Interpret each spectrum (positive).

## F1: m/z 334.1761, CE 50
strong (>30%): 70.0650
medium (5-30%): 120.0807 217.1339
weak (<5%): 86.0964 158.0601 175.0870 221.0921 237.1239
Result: [M+H]+ of C17H23N3O4; a weak lead is Pro-Phe-Ala, CC(NC(=O)C(Cc1ccccc1)NC(=O)C1CCCN1)C(=O)O or something close to it. Estimated probability 0.69. RT = 291 s.
Chance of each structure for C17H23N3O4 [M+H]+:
- Pro-Phe-Ala, CC(NC(=O)C(Cc1ccccc1)NC(=O)C1CCCN1)C(=O)O (69%)
- other (31%)
Peak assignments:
- m/z 70.0650 C4H8N+
- m/z 120.0807 C8H10N+
- m/z 217.1339 C13H17N2O+
- m/z 237.1239 C12H17N2O3+

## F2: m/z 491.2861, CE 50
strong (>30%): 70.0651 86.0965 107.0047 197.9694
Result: Composition C25H39N4O6+; not identified further. A better scan would help confirm this. Estimated probability 0.98. RT = 289 s.
Peak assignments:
- m/z 70.0651 C4H8N+
- m/z 86.0965 C5H12N+

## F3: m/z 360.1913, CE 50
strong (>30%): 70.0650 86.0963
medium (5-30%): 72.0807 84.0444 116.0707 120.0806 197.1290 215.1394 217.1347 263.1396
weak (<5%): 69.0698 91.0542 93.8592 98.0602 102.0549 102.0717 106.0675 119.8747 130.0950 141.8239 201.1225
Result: Likely Pro-Pro-Phe, O=C(O)C(Cc1ccccc1)NC(=O)C1CCCN1C(=O)C1CCCN1 or a close isomer (C19H25N3O4, [M+H]+). Estimated probability 0.71. The spectrum may be mixed. RT = 290 s.
Chance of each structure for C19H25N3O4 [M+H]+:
- Pro-Pro-Phe, O=C(O)C(Cc1ccccc1)NC(=O)C1CCCN1C(=O)C1CCCN1 (71%)
- other (29%)
Peak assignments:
- m/z 70.0650 C4H8N+
- m/z 72.0807 C4H10N+
- m/z 84.0444 C4H6NO+
- m/z 86.0963 C5H12N+
- m/z 91.0542 C7H7+
- m/z 116.0707 C5H10NO2+
- m/z 120.0806 C8H10N+
- m/z 197.1290 C10H17N2O2+
- m/z 201.1225 C9H17N2O3+
- m/z 215.1394 C10H19N2O3+
- m/z 263.1396 C14H19N2O3+

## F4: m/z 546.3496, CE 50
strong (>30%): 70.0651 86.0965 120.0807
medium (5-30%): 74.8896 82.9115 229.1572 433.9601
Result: Small ions: 120.0807 C8H10N+, 86.0965 C5H12N+, 70.0651 C4H8N+. Often a marker: 120.0807 (phenylalanine immonium), 86.0965 (leucine or isoleucine immonium), 70.0651 (proline immonium); isomers are possible. RT = 290 s

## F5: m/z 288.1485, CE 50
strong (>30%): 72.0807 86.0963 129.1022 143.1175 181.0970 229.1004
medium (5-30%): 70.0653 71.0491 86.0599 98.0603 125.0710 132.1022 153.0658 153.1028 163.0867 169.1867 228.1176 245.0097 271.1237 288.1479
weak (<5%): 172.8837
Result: Ion C11H22N5O2S+, likely [M+H]+ of C11H21N5O2S; structure open. Estimated probability 0.90. The spectrum may be mixed. RT = 291 s.
Chance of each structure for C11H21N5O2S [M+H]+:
- CSCCC1NC(=O)C(CCCNC(=N)N)NC1=O (in silico) (22%)
- other (78%)
Peak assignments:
- m/z 70.0653 C4H8N+
- m/z 71.0491 C4H7O+
- m/z 72.0807 C4H10N+
- m/z 86.0599 C4H8NO+
- m/z 86.0963 C5H12N+
- m/z 98.0603 C5H8NO+
- m/z 125.0710 C6H9N2O+
- m/z 129.1022 C6H13N2O+
- m/z 132.1022 C6H14NO2+
- m/z 143.1175 C7H15N2O+
- m/z 153.0658 C7H9N2O2+
- m/z 153.1028 C8H13N2O+
- m/z 163.0867 C9H11N2O+
- m/z 181.0970 C9H13N2O2+
- m/z 229.1004 C10H17N2O2S+
- m/z 288.1479 precursor

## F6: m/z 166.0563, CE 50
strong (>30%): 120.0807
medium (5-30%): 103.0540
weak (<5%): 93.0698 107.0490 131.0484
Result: Small ions: 120.0807 C8H10N+, 103.0540 C8H7+. Often a marker: 120.0807 (phenylalanine immonium); isomers are possible. The spectrum may be mixed. RT = 290 s

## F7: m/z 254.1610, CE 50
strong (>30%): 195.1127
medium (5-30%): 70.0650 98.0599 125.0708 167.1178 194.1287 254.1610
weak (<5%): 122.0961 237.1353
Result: [M+H]+ of C11H19N5O2; a weak lead is Verpacamide A, NC(N)=NCCCC1NC(=O)C2CCCN2C1=O or something close to it. Estimated probability 0.59. RT = 292 s.
Chance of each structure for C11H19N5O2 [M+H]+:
- Verpacamide A, NC(N)=NCCCC1NC(=O)C2CCCN2C1=O (59%)
- other (41%)
Peak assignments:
- m/z 70.0650 C4H8N+
- m/z 98.0599 C5H8NO+
- m/z 125.0708 C6H9N2O+
- m/z 167.1178 C9H15N2O+
- m/z 194.1287 C10H16N3O+
- m/z 195.1127 C10H15N2O2+
- m/z 254.1610 precursor

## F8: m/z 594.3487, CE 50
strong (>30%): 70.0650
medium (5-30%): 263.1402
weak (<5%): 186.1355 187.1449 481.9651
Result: Best ion formula, uncertain: C29H48N5O8+. Estimated probability 0.76. RT = 292 s.
Peak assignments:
- m/z 70.0650 C4H8N+
- m/z 187.1449 C9H19N2O2+

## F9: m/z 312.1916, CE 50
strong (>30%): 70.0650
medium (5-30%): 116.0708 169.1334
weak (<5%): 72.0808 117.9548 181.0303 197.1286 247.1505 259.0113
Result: [M+H]+ of C15H25N3O4; a weak lead is Pro-Val-Pro, CC(C)C(NC(=O)C1CCCN1)C(=O)N1CCCC1C(=O)O or something close to it. Estimated probability 0.64. RT = 290 s.
Chance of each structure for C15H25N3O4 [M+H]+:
- Pro-Val-Pro, CC(C)C(NC(=O)C1CCCN1)C(=O)N1CCCC1C(=O)O (64%)
- Val-pro-pro, CC(C)C(N)C(=O)N1CCCC1C(=O)N1CCCC1C(=O)O (6%)
- other (30%)
Peak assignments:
- m/z 70.0650 C4H8N+
- m/z 72.0808 C4H10N+
- m/z 116.0708 C5H10NO2+
- m/z 169.1334 C9H17N2O+

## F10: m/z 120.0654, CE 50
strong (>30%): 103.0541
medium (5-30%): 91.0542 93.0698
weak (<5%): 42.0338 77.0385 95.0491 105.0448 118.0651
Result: Composition C4H10NO3+; not identified further. A better scan would help confirm this. The spectrum may be mixed. RT = 291 s

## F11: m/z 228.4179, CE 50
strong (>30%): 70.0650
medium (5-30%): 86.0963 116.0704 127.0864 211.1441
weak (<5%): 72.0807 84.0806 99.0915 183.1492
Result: No annotation. The spectrum may be mixed. RT = 289 s

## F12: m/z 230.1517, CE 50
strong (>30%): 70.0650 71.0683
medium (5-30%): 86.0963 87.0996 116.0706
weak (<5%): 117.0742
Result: Small ions: 116.0706 C5H10NO2+, 86.0963 C5H12N+, 70.0650 C4H8N+. Often a marker: 70.0650 (proline immonium); isomers are possible. The spectrum may be mixed. RT = 290 s

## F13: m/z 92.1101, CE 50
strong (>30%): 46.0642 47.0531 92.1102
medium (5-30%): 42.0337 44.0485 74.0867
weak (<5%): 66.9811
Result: Neutral losses: C2H7N to 47.0531. RT = 291 s

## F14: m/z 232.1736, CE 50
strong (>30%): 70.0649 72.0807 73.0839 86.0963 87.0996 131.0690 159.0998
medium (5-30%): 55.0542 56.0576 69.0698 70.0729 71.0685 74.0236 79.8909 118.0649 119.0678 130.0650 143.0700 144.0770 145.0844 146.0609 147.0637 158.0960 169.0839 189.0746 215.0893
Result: Composition C11H23N2O3+; not identified further. What was isolated is the M+1 isotope of that ion. RT = 291 s

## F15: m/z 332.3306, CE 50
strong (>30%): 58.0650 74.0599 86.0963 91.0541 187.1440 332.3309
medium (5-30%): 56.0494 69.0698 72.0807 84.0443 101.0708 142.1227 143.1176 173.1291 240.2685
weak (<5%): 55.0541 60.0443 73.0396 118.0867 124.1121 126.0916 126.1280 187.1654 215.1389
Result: Likely Benzyl-dimethyl-tetradecylammonium, CCCCCCCCCCCCCC[N+](C)(C)Cc1ccccc1 or a close isomer (C23H42N, [M]+). Likely class: Benzene and substituted derivatives. Estimated probability 0.74. The spectrum may be mixed. RT = 291 s.
Chance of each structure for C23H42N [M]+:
- Benzyl-dimethyl-tetradecylammonium, CCCCCCCCCCCCCC[N+](C)(C)Cc1ccccc1 (74%)
- other (26%)
Peak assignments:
- m/z 56.0494 C3H6N+
- m/z 58.0650 C3H8N+
- m/z 69.0698 C5H9+
- m/z 72.0807 C4H10N+
- m/z 86.0963 C5H12N+
- m/z 91.0541 C7H7+
- m/z 124.1121 C8H14N+
- m/z 240.2685 C16H34N+
- m/z 332.3309 precursor

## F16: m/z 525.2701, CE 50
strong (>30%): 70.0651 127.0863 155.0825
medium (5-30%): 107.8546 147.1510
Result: Best ion formula, uncertain: C28H37N4O6+. Estimated probability 0.59. RT = 291 s.
Chance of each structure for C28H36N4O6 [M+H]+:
- CC(C)(C)OC(=O)NC(Cc1ccc(OCc2ccccc2)cc1)C(=O)N1CCCC1C(=O)NCC(N)=O (15%)
- other (85%)
Peak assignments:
- m/z 70.0651 C4H8N+
- m/z 127.0863 C6H11N2O+

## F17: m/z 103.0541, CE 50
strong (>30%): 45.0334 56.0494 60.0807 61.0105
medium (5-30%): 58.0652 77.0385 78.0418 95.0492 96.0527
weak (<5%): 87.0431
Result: Composition C8H7+; not identified further. A better scan would help confirm this. Much of the strong signal is not assigned to this ion. RT = 289 s

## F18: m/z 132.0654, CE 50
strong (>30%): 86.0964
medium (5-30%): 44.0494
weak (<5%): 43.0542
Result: Composition C5H10NO3+; not identified further. Much of the strong signal is not assigned to this ion. The spectrum may be mixed. RT = 289 s

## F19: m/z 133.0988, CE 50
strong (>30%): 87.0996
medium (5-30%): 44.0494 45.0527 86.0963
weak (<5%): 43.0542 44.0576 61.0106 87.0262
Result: Small ions: 86.0963 C5H12N+, 44.0494 C2H6N+. Often a marker: 86.0963 (leucine or isoleucine immonium); isomers are possible. The spectrum may be mixed. RT = 289 s

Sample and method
Organism or sample type: Escherichia coli
Mass spectrometer: Thermo Orbitrap Exploris 240
Sample metadata: dose: 4x MIC; time: 2 h; strain: clinical isolate; material: culture supernatant
Project: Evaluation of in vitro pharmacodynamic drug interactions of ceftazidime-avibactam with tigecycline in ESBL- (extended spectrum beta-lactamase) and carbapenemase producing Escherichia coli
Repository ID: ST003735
